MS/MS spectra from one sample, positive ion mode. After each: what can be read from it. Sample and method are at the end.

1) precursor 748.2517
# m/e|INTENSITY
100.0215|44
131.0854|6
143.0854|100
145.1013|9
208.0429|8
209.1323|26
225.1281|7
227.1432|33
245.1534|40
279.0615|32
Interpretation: Small ions: 145.1013 C11H13+, 143.0854 C11H11+, 131.0854 C10H11+. Formula: undetermined. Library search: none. Observed at 340 s.

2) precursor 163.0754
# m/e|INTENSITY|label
105.0334|100|C7H5O+ loss of C3H6O
163.0754|25|C10H11O2+ (precursor)
Interpretation: Likely formula C10H10O2 ([M+H]+, ion C10H11O2+). This scan alone may not settle the call. Observed at 317 s.
Structure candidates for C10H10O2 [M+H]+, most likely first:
Allyl benzoate, C=CCOC(=O)c1ccccc1, p=0.33
Benzoylacetone, CC(=O)CC(=O)c1ccccc1, p=0.18
1-(7-methoxycyclohepta-1,3,4,6-tetraen-1-yl)ethanone, COC1=CC=C=CC=C1C(C)=O, p=0.13
other, p=0.36

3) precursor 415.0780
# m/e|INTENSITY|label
120.0443|8|C7H6NO+
137.0055|24|C7H5OS+
178.0320|9|C9H8NOS+
208.0426|100|C10H10NO2S+
415.0778|15|C20H19N2O4S2+ (precursor)
Interpretation: Best ion formula, uncertain: C20H19N2O4S2+. Observed at 309 s.

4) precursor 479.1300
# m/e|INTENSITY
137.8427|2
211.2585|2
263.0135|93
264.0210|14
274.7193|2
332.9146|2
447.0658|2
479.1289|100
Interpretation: Formula candidates: C21H23N2O11+ (64% of fragment height). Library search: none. Observed at 301 s.

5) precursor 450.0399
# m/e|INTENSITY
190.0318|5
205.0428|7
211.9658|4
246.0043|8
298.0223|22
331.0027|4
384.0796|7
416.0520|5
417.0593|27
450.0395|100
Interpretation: Neutral losses: H2S to 416.0520. Formula candidates: C16H17N3NaO7S2+ (100% of fragment height). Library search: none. Observed at 327 s.

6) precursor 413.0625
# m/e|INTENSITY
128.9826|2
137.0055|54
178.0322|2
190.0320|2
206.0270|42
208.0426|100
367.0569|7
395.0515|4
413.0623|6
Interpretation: Reads as iron adduct ion (FeC12H23NO11+). Observed at 301 s.

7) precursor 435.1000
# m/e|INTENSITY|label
143.0856|6|C11H11+
167.0855|20|C13H11+
208.0418|8|
236.9974|6|C11H7Cl2N2+ loss of C14H14O
248.9975|8|C12H7Cl2N2+ loss of C13H14O
263.0150|16|
274.0063|9|
275.0128|23|C14H9Cl2N2+ loss of C11H12O
289.0276|32|
417.0920|100|C25H19Cl2N2+ loss of H2O
Interpretation: Likely formula C25H20Cl2N2O ([M+H]+, ion C25H21Cl2N2O+). Observed at 325 s.

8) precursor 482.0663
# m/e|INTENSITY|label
175.0864|14|C10H11N2O+
190.0319|14|C10H8NOS+
230.0271|8|C12H8NO2S+
234.0040|100|C11H8NOS2+
304.0328|24|
305.0408|15|
317.0407|22|C15H13N2O2S2+ loss of C8H7NOS
329.0408|43|C16H13N2O2S2+ loss of C7H7NOS
363.0287|25|C16H15N2O2S3+ loss of C7H5NO
482.0658|68|C23H20N3O3S3+ (precursor)
Interpretation: Likely formula C23H19N3O3S3 ([M+H]+, ion C23H20N3O3S3+). Observed at 320 s.

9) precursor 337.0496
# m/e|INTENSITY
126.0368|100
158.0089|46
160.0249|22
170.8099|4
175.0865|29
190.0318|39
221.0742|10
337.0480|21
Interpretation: Formula candidates: C14H13N2O6S+ (82% of fragment height). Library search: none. Observed at 343 s.

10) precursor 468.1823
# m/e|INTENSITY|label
141.0697|16|C11H9+
143.0855|26|C11H11+
155.0855|24|C12H11+
178.0321|22|C9H8NOS+
181.1010|40|C14H13+
183.1169|100|C14H15+
197.1324|21|C15H17+
207.1167|28|C16H15+
208.0424|27|C10H10NO2S+
225.1274|44|C16H17O+
Interpretation: Likely formula C26H29NO5S ([M+H]+, ion C26H30NO5S+). Observed at 306 s.

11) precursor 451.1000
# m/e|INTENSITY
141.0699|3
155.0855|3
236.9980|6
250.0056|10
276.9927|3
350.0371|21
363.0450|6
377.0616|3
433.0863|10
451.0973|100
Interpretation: Formula candidates: C19H19N2O11+ (94% of fragment height). If right, neutral C19H18N2O11, [M+H]+. If C19H19N2O11+: main product ions: 433.0863 C19H17N2O10+, 377.0616 C16H13N2O9+, 363.0450 C15H11N2O9+, 276.9927 C7H5N2O10+, 236.9980 C5H5N2O9+, 155.0855 C12H11+, 141.0699 C11H9+. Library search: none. Observed at 322 s.

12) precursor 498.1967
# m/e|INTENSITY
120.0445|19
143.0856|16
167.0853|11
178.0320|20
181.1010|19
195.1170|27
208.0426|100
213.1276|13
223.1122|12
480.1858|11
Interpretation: Neutral losses: H2O to 480.1858. Small ions: 143.0856 C11H11+. Formula candidates: C27H32NO6S+ (100% of fragment height). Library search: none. Observed at 314 s.

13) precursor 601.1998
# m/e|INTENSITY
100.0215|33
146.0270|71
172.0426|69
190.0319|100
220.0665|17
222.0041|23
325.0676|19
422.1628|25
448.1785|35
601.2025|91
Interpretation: Formula candidates: C25H37N4O9S2+ (100% of fragment height). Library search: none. Observed at 308 s.

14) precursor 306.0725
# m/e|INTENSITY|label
100.0215|100|C4H6NS+
114.0371|3|
127.0325|2|
153.0480|7|C7H9N2S+ loss of C7H7NOS
180.0476|11|C9H10NOS+ loss of C5H6N2S
190.0320|13|C10H8NOS+ loss of C4H8N2S
219.0591|3|
222.0042|5|C10H8NOS2+ loss of C4H8N2
279.0615|32|C13H15N2OS2+ loss of HCN
306.0723|18|C14H16N3OS2+ (precursor)
Interpretation: Likely formula C14H15N3OS2 ([M+H]+, ion C14H16N3OS2+). Observed at 299 s.
Structure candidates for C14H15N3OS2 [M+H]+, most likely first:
CN1C(C#N)CSC1C1CSC(c2ccccc2O)=N1 (in silico), p=0.16
other, p=0.84

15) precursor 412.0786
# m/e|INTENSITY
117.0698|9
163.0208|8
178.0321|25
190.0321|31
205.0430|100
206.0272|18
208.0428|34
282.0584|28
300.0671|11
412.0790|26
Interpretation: Formula candidates: C20H18N3O3S2+ (98% of fragment height); C14H19N3NaO8S+ (98% of fragment height). If right, neutral C20H17N3O3S2, [M+H]+. If C20H18N3O3S2+: assigned ions: 300.0671 C16H14NO3S+, 282.0584 C16H12NO2S+, 208.0428 C10H10NO2S+, 206.0272 C10H8NO2S+, 205.0430 C10H9N2OS+, 190.0321 C10H8NOS+, 178.0321 C9H8NOS+, 163.0208 C9H7OS+, 117.0698 C9H9+. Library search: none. Observed at 316 s.

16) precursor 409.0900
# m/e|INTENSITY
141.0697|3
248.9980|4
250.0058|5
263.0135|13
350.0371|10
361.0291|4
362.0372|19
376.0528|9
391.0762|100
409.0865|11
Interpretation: Formula candidates: C20H20Cl2FN2O2+ (100% of fragment height). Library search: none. Observed at 320 s.

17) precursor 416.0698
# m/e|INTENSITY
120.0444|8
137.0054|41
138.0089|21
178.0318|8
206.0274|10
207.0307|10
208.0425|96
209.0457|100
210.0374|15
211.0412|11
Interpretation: Formula candidates: C22H14N3O4S+ (85% of fragment height). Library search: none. Observed at 308 s.

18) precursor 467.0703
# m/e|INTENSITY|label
228.0090|100|C10H7NNaO2S+
230.0245|22|
435.0441|12|C20H16N2NaO4S2+ loss of CH4O
467.0703|10|C21H20N2NaO5S2+ (precursor)
Interpretation: Best ion formula, uncertain: C21H20N2NaO5S2+. Another ion of the same compound would help confirm this. Observed at 293 s.

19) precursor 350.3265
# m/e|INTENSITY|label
85.1013|33|C6H13+
89.0598|79|
99.1170|3|
107.0702|5|C4H11O3+
113.1326|2|
133.0859|21|
151.0965|100|C6H15O4+ loss of C13H29N
333.3003|14|C19H41O4+ loss of NH3
Interpretation: Tentatively 2-[2-(2-tridecoxyethoxy)ethoxy]ethanol, CCCCCCCCCCCCCOCCOCCOCCO or a related isomer (C19H40O4, [M+NH4]+). Likely class: Organooxygen compounds. Observed at 329 s.
Structure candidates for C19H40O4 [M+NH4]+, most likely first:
2-[2-(2-tridecoxyethoxy)ethoxy]ethanol, CCCCCCCCCCCCCOCCOCCOCCO, p=0.57
other, p=0.43

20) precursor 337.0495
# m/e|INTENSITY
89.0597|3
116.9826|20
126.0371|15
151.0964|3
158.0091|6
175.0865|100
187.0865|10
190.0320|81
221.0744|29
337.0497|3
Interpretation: Formula candidates: C14H13N2O6S+ (92% of fragment height). If right, neutral C14H12N2O6S, [M+H]+. If C14H13N2O6S+: fragment formulas: 221.0744 C11H13N2OS+, 190.0320 C10H8NOS+, 187.0865 C11H11N2O+, 175.0865 C10H11N2O+, 158.0091 C5H4NO5+, 126.0371 C6H8NS+, 116.9826 C3HO5+. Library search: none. Observed at 319 s.

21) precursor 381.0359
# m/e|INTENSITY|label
89.0598|3|
114.9670|9|C4H3S2+
120.0444|2|
234.0041|100|C11H8NOS2+ loss of C8H5NO2
261.9988|24|C12H8NO2S2+ loss of C7H5NO
381.0360|77|C19H13N2O3S2+ (precursor)
Interpretation: Best ion formula, uncertain: C19H13N2O3S2+. Observed at 328 s.

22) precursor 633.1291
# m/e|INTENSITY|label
190.0318|100|C10H8NOS+
191.0397|23|C10H9NOS+•
205.0428|23|C10H9N2OS+
208.0426|17|C10H10NO2S+
217.0428|16|
243.0584|12|
379.0565|27|
394.0675|51|
396.0834|13|
601.1028|24|C30H25N4O4S3+ loss of CH4O
Interpretation: Best ion formula, uncertain: C31H29N4O5S3+. Observed at 336 s.

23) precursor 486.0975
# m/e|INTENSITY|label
100.0215|100|C4H6NS+
128.9826|3|
137.0055|16|C7H5OS+
180.0477|10|C9H10NOS+
190.0320|7|C10H8NOS+
208.0426|40|C10H10NO2S+
219.0586|4|
233.0742|14|C12H13N2OS+
279.0617|30|C13H15N2OS2+
486.0978|3|C23H24N3O3S3+ (precursor)
Interpretation: Best ion formula, uncertain: C23H24N3O3S3+. Observed at 323 s.

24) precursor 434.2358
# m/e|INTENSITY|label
83.0857|12|C6H11+
95.0855|79|C7H11+
97.0649|22|C6H9O+
107.0855|22|C8H11+
109.1012|43|C8H13+
125.0962|21|C8H13O+
135.1168|39|C10H15+
153.1273|37|C10H17O+
208.0428|100|C10H10NO2S+
226.0534|20|C10H12NO3S+
Interpretation: Likely formula C24H35NO4S ([M+H]+, ion C24H36NO4S+). Observed at 328 s.

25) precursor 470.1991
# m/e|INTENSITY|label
143.0854|100|C11H11+
183.1170|20|C14H15+
207.1167|17|C16H15+
208.0426|13|C10H10NO2S+
209.1331|21|C16H17+
225.1274|31|C16H17O+
226.1308|11|
227.1439|23|C16H19O+
243.1378|11|C16H19O2+
245.1537|28|C16H21O2+
Interpretation: Best ion formula, uncertain: C26H32NO5S+. Another ion of the same compound would help confirm this. Observed at 311 s.

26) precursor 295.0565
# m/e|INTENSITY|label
116.0528|8|C5H10NS+ loss of C8H5NO2S
120.0443|11|C7H6NO+ loss of C6H9NOS2
137.0055|29|C7H5OS+ loss of C6H10N2OS
166.0321|10|C8H8NOS+ loss of C5H7NOS
178.0320|16|C9H8NOS+ loss of C4H7NOS
190.0320|100|C10H8NOS+ loss of C3H7NOS
192.0476|11|C10H10NOS+ loss of C3H5NOS
224.0199|29|C10H10NOS2+ loss of C3H5NO
235.0899|20|C12H15N2OS+ loss of COS
295.0564|31|C13H15N2O2S2+ (precursor)
Interpretation: Likely formula C13H14N2O2S2 ([M+H]+, ion C13H15N2O2S2+). Observed at 295 s.

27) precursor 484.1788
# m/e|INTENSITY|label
141.0697|32|C11H9+
143.0854|21|C11H11+
155.0854|29|C12H11+
169.1011|31|C13H13+
181.1011|20|C14H13+
183.1167|60|C14H15+
197.1322|18|C15H17+
207.1167|55|C16H15+
225.1273|100|C16H17O+
243.1377|35|C16H19O2+
Interpretation: Best ion formula, uncertain: C26H30NO6S+. Observed at 297 s.

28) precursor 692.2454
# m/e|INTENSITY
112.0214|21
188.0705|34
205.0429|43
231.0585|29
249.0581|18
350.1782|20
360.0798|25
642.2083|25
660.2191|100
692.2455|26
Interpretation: Neutral losses: CH4O to 660.2191. Formula candidates: C30H43N3NaO12S+ (96% of fragment height). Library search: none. Observed at 307 s.

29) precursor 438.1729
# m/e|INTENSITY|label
120.0443|3|
141.0698|7|C11H9+
153.0695|4|C12H9+
155.0854|100|C12H11+
167.0855|3|
169.1011|17|C13H13+
178.0319|3|
195.1167|14|C15H15+
208.0426|21|C10H10NO2S+
213.1272|10|C15H17O+
Interpretation: Best ion formula, uncertain: C25H28NO4S+. This scan alone may not settle the call. Observed at 313 s.

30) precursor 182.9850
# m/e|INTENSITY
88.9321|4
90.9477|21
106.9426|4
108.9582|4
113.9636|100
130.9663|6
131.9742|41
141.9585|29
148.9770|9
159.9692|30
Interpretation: Reads as iron adduct ion (FeC5H7N2O2+). Observed at 310 s.

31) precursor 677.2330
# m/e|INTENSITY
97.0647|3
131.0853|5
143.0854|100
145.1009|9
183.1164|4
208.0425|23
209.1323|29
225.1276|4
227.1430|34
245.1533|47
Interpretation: Small ions: 145.1009 C11H13+, 143.0854 C11H11+, 131.0853 C10H11+. Formula candidates: C27H41N4O14S+ (100% of fragment height). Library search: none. Observed at 332 s.

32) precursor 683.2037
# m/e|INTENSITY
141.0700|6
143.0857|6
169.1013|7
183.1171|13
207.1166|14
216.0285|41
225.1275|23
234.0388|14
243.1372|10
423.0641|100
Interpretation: Small ions: 169.1013 C13H13+, 143.0857 C11H11+, 141.0700 C11H9+. Formula: undetermined. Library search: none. Observed at 310 s.

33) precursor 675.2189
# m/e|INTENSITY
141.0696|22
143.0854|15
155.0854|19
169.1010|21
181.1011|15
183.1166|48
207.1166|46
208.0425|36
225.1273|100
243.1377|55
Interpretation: Small ions: 169.1010 C13H13+, 155.0854 C12H11+, 143.0854 C11H11+, 141.0696 C11H9+. Formula candidates: C27H39N4O14S+ (100% of fragment height). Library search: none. Observed at 331 s.

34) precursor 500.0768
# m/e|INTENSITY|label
99.0263|39|C5H7S+
126.0371|23|C6H8NS+
178.0320|30|C9H8NOS+
190.0320|100|C10H8NOS+
218.0635|71|C12H12NOS+
265.0462|19|C12H13N2OS2+
277.0452|19|C13H13N2OS2+
303.0614|34|C15H15N2OS2+ loss of C8H7NO3S
379.0568|19|C20H15N2O2S2+ loss of C3H7NO2S
500.0767|25|C23H22N3O4S3+ (precursor)
Interpretation: Likely formula C23H21N3O4S3 ([M+H]+, ion C23H22N3O4S3+). Observed at 324 s.

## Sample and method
Organism or sample type: Pseudomonas
Acquired on: Q Exactive
Fraction: 5
Data set: Fractions Pseudomonas
Repository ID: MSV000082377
